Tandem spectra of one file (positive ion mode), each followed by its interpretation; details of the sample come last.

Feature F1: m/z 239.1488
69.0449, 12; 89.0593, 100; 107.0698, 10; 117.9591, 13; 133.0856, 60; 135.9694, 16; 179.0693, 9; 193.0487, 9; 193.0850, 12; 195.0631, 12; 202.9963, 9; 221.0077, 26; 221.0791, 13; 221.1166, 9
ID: Ion C10H23O6+, likely [M+H]+ of C10H22O6; structure open. Observed at 0.7 min.
Assigned peaks: 89.0593 = C4H9O2+ | 107.0698 = C4H11O3+ | 133.0856 = C6H13O3+
Chance of each structure for C10H22O6 [M+H]+: pentaethylene glycol, OCCOCCOCCOCCOCCO: 39% | other: 61%

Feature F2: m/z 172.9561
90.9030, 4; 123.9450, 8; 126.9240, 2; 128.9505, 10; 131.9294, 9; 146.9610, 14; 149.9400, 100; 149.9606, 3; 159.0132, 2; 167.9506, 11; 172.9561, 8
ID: Reads as inorganic or metal-containing ion. Observed at 0.7 min.

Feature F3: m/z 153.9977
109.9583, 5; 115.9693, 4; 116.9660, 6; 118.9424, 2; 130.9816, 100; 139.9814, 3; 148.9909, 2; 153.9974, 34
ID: Reads as inorganic or metal-containing ion. Observed at 0.8 min.

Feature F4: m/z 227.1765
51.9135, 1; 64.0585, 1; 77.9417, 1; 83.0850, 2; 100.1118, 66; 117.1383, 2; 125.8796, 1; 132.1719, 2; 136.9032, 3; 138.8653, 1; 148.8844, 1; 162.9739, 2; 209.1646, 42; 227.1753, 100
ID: Precursor loses H2O to 209.1646. Fragments with one fitting formula: 100.1118 C6H14N+. Observed at 0.8 min.

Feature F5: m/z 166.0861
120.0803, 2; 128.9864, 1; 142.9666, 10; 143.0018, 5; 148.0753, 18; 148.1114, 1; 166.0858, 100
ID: Ion C9H12NO2+, likely [M+H]+ of C9H11NO2; structure open. Observed at 0.8 min.
Assigned peaks: 120.0803 = C8H10N+ (loss of CH2O2) | 148.0753 = C9H10NO+ (loss of H2O) | 166.0858 = C9H12NO2+ precursor

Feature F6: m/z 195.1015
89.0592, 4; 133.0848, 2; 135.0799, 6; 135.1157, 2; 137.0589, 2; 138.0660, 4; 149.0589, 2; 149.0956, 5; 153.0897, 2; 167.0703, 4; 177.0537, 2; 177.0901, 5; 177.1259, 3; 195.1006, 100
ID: Ion C11H15O3+, likely [M+H]+ of C11H14O3; structure open. Observed at 0.9 min.
Assigned peaks: 135.0799 = C9H11O+ (loss of C2H4O2) | 137.0589 = C8H9O2+ (loss of C3H6O) | 149.0589 = C9H9O2+ (loss of C2H6O) | 149.0956 = C10H13O+ (loss of CH2O2) | 153.0897 = C9H13O2+ (loss of C2H2O) | 167.0703 = C9H11O3+ (loss of C2H4) | 177.0901 = C11H13O2+ (loss of H2O) | 195.1006 = C11H15O3+ precursor

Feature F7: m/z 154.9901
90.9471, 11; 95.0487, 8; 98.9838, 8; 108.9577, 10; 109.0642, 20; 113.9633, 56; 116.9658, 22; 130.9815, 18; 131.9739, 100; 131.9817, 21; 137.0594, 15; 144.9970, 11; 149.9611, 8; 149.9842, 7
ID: Reads as inorganic or metal-containing ion. Observed at 1.0 min.

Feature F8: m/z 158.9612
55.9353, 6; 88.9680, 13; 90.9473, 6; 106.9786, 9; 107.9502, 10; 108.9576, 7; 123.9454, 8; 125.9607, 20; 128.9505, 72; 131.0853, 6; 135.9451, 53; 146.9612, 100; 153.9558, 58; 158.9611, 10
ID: Reads as inorganic or metal-containing ion. Observed at 1.0 min.

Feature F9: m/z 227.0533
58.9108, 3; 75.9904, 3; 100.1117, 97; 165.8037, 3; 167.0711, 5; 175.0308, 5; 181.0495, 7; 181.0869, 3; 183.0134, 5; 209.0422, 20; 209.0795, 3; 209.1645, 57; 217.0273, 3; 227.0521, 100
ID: Precursor loses H2O to 209.0422. Observed at 1.1 min.

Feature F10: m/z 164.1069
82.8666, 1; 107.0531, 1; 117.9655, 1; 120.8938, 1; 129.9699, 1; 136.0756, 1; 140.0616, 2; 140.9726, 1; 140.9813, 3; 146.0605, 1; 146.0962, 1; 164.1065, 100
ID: Ion C10H14NO+, likely [M+H]+ of C10H13NO; structure open. Observed at 1.1 min.

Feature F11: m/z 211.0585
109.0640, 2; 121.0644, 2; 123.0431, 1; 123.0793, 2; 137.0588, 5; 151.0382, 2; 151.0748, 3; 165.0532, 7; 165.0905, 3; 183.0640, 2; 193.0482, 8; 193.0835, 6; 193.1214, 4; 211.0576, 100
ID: Precursor loses H2O to 193.0482, CO to 183.0640, CH2O2 to 165.0532, C2H2O3 to 137.0588. Fragments with one fitting formula: 151.0748 C9H11O2+, 151.0382 C8H7O3+, 121.0644 C8H9O+, 109.0640 C7H9O+. Observed at 1.2 min.

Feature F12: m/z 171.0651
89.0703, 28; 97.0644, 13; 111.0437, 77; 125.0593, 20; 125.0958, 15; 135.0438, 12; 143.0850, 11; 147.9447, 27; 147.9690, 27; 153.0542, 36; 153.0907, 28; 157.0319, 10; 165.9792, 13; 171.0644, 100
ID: Ion C8H11O4+, likely [M+H]+ of C8H10O4; structure open. Observed at 1.3 min.

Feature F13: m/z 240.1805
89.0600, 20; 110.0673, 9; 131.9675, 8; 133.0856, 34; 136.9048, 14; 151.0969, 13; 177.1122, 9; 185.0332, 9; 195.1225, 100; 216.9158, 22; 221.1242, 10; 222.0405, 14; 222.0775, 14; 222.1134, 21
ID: Ion C10H26NO5+, likely [M+NH4]+ of C10H22O5; structure open. This scan alone may not settle the call. Observed at 1.5 min.
Assigned peaks: 89.0600 = C4H9O2+ | 151.0969 = C6H15O4+ (loss of C4H11NO) | 177.1122 = C8H17O4+ (loss of C2H9NO) | 195.1225 = C8H19O5+ (loss of C2H7N)
Chance of each structure for C10H22O5 [M+NH4]+: 3,6,9,12-Tetraoxatetradecan-1-ol, CCOCCOCCOCCOCCO: 39% | other: 61%

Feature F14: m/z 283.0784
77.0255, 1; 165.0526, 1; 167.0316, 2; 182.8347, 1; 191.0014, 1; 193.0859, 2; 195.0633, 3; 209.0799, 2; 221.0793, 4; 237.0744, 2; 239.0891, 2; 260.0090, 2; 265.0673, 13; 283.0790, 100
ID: Ion formula probably C11H16NaO7+. This scan alone may not settle the call. Observed at 1.7 min.
Assigned peaks: 165.0526 = C7H10NaO3+ | 167.0316 = C6H8NaO4+ | 209.0799 = C11H13O4+ (loss of H3NaO3) | 239.0891 = C10H16NaO5+ (loss of CO2) | 265.0673 = C11H14NaO6+ (loss of H2O) | 283.0790 = C11H16NaO7+ precursor

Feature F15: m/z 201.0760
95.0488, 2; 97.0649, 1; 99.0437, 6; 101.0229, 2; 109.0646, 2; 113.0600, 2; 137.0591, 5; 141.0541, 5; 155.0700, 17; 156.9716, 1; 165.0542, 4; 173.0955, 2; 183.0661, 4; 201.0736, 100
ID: Precursor loses H2O to 183.0661, CH2O2 to 155.0700, C2H4O2 to 141.0541, CH2O2 + H2O to 137.0591. Fragments with one fitting formula: 155.0700 C8H11O3+, 141.0541 C7H9O3+, 109.0646 C7H9O+, 101.0229 C4H5O3+, 99.0437 C5H7O2+, 97.0649 C6H9O+, 95.0488 C6H7O+. Observed at 1.8 min.

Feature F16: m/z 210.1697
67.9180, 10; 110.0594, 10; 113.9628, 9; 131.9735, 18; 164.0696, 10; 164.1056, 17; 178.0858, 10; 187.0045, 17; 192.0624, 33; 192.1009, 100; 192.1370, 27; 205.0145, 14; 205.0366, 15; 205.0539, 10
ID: Ion formula probably C9H24NO4+. Another ion of the same compound would help confirm this. Observed at 1.9 min.

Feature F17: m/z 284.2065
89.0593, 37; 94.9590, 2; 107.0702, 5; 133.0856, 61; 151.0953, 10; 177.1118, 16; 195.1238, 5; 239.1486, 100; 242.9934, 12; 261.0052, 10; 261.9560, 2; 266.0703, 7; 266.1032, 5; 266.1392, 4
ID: Ion C12H30NO6+, likely [M+NH4]+ of C12H26O6; structure open. Observed at 1.9 min.
Assigned peaks: 89.0593 = C4H9O2+ | 107.0702 = C4H11O3+ | 133.0856 = C6H13O3+ | 151.0953 = C6H15O4+ | 239.1486 = C10H23O6+ (loss of C2H7N)
Chance of each structure for C12H26O6 [M+NH4]+: 3,6,9,12,15-Pentaoxaheptadecan-1-ol, CCOCCOCCOCCOCCOCCO: 51% | other: 49%

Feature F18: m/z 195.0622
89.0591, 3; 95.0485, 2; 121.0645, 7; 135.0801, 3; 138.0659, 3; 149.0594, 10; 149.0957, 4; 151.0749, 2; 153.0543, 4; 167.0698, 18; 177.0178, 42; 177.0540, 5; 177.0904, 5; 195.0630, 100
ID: Ion formula probably C8H12NaO4+. Observed at 2.0 min.

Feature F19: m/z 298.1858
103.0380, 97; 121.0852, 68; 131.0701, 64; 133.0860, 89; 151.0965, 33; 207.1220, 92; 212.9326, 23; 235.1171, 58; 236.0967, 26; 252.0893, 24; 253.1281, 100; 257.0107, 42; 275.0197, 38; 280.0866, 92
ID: Ion C12H28NO7+, likely [M+NH4]+ of C12H24O7; structure open. This scan alone may not settle the call. Observed at 2.1 min.
Assigned peaks: 103.0380 = C4H7O3+ | 121.0852 = C5H13O3+ | 131.0701 = C6H11O3+ | 133.0860 = C6H13O3+ | 151.0965 = C6H15O4+ | 207.1220 = C9H19O5+ (loss of C3H9NO2) | 235.1171 = C10H19O6+ (loss of C2H9NO) | 253.1281 = C10H21O7+ (loss of C2H7N)
Chance of each structure for C12H24O7 [M+NH4]+: CCOC(=O)COCCOCCOCCOCCO: 21% | other: 79%

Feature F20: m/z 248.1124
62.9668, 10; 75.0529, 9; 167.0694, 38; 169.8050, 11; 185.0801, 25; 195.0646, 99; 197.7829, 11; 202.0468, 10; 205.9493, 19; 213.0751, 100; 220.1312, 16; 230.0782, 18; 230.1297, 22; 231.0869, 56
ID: Ion C10H18NO6+, likely [M+NH4]+ of C10H14O6; structure open. Observed at 2.2 min.
Assigned peaks: 167.0694 = C9H11O3+ (loss of CH7NO3) | 185.0801 = C9H13O4+ (loss of CH5NO2) | 195.0646 = C10H11O4+ (loss of 2 H2O + NH3) | 202.0468 = C8H10O6+• | 213.0751 = C10H13O5+ (loss of H2O + NH3) | 230.0782 = C10H14O6+•

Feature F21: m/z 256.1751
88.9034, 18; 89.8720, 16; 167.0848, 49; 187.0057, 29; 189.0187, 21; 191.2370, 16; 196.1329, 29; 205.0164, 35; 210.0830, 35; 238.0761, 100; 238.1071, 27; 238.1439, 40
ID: Composition C10H26NO6+; not identified further. Another ion of the same compound would help confirm this. Observed at 2.2 min.

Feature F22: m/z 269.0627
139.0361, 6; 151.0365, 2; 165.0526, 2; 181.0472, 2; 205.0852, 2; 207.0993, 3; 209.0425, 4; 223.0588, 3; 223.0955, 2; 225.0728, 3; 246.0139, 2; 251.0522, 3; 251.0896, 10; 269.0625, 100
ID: Ion C10H14NaO7+, likely [M+Na]+ of C10H14O7; structure open. Observed at 2.2 min.

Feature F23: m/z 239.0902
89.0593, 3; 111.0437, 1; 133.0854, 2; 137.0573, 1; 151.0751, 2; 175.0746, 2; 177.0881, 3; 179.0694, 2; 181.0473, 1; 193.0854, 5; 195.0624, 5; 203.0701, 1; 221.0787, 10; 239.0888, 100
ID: Precursor loses H2O to 221.0787, CH2O2 to 193.0854, C2H4O2 to 179.0694, CH2O2 + H2O to 175.0746. Fragments with one fitting formula: 151.0751 C9H11O2+, 133.0854 C6H13O3+, 111.0437 C6H7O2+, 89.0593 C4H9O2+. Observed at 2.3 min.

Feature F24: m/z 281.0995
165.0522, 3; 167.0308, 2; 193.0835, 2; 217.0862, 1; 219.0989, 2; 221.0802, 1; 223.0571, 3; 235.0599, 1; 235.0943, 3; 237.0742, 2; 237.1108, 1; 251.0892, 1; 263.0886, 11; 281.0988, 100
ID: Ion C12H18NaO6+, likely [M+Na]+ of C12H18O6; structure open. Observed at 2.4 min.
Assigned peaks: 165.0522 = C7H10NaO3+ | 167.0308 = C6H8NaO4+ | 193.0835 = C9H14NaO3+ (loss of C3H4O3) | 219.0989 = C11H16NaO3+ (loss of CH2O3) | 221.0802 = C12H13O4+ (loss of H5NaO2) | 223.0571 = C9H12NaO5+ (loss of C3H6O) | 235.0943 = C11H16NaO4+ (loss of CH2O2) | 251.0892 = C11H16NaO5+ (loss of CH2O) | 263.0886 = C12H16NaO5+ (loss of H2O) | 281.0988 = C12H18NaO6+ precursor

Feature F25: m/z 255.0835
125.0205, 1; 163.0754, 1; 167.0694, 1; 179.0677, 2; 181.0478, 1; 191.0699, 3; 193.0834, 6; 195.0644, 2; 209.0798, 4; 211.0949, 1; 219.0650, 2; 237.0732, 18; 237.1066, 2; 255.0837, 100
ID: Ion formula probably C10H16NaO6+. Another ion of the same compound would help confirm this. Observed at 2.5 min.
Assigned peaks: 125.0205 = C4H6NaO3+ | 163.0754 = C10H11O2+ (loss of H5NaO4) | 167.0694 = C9H11O3+ (loss of CH5NaO3) | 179.0677 = C8H12NaO3+ (loss of C2H4O3) | 193.0834 = C9H14NaO3+ (loss of CH2O3) | 195.0644 = C10H11O4+ (loss of H5NaO2) | 237.0732 = C10H14NaO5+ (loss of H2O) | 255.0837 = C10H16NaO6+ precursor

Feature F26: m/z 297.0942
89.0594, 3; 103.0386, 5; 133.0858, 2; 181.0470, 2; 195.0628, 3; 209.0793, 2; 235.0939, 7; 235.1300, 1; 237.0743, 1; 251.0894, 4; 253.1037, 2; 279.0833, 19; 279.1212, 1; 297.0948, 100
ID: Ion C12H18NaO7+, likely [M+Na]+ of C12H18O7; structure open. Observed at 2.5 min.
Assigned peaks: 89.0594 = C4H9O2+ | 103.0386 = C4H7O3+ | 133.0858 = C6H13O3+ | 181.0470 = C7H10NaO4+ | 195.0628 = C8H12NaO4+ | 209.0793 = C11H13O4+ (loss of CH5NaO3) | 235.0939 = C11H16NaO4+ (loss of CH2O3) | 237.0743 = C12H13O5+ (loss of H5NaO2) | 253.1037 = C11H18NaO5+ (loss of CO2) | 279.0833 = C12H16NaO6+ (loss of H2O) | 297.0948 = C12H18NaO7+ precursor

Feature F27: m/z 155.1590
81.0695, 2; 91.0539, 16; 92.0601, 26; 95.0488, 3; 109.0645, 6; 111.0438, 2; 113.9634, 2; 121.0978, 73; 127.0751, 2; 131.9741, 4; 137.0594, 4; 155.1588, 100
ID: Unassigned. Observed at 2.5 min.

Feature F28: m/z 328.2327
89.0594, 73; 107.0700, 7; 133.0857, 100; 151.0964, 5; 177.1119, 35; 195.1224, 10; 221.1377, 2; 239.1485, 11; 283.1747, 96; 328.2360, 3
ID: [M+NH4]+ of C14H30O7; best candidate, uncertain: CCOCCOCCOCCOCCOCCOCCO. Observed at 2.6 min.
Assigned peaks: 89.0594 = C4H9O2+ | 107.0700 = C4H11O3+ | 133.0857 = C6H13O3+ | 151.0964 = C6H15O4+ | 177.1119 = C8H17O4+ | 195.1224 = C8H19O5+ | 239.1485 = C10H23O6+ (loss of C4H11NO) | 283.1747 = C12H27O7+ (loss of C2H7N)
Chance of each structure for C14H30O7 [M+NH4]+: CCOCCOCCOCCOCCOCCOCCO: 63% | other: 37%

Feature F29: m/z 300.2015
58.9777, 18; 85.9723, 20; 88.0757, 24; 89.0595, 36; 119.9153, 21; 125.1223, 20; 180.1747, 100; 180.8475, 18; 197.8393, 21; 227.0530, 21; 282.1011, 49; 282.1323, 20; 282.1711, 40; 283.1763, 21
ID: Ion formula probably C12H30NO7+. This scan alone may not settle the call. Observed at 2.7 min.

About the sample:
Source given for the study: environmental samples
Mass spectrometer: LTQ Orbitrap Elite
Material: sea spray aerosol on filter
Title: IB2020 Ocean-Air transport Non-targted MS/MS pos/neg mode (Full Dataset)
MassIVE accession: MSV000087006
